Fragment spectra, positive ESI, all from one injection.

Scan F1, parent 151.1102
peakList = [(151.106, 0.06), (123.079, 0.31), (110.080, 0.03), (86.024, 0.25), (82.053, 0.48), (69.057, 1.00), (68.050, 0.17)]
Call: Losses from the precursor: C2H4 to 123.079. Retention time: 0.1 min.

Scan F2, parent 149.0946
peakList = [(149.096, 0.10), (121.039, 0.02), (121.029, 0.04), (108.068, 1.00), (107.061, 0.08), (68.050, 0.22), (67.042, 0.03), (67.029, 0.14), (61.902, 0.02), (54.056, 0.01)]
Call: No annotation. Retention time: 0.1 min.

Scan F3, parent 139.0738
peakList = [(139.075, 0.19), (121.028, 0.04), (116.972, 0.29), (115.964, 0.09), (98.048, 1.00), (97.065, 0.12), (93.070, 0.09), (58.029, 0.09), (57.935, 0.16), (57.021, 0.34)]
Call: Not annotated. Retention time: 0.3 min.

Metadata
Species: Camellia sinensis with Eurotium cristatum
Medium: 26% initial moisture
Time: day 2
Setting: 27 C fermentation temperature
Title: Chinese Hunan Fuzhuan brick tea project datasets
Tags: dark tea, solid fermentation, Fuzhuan brick tea
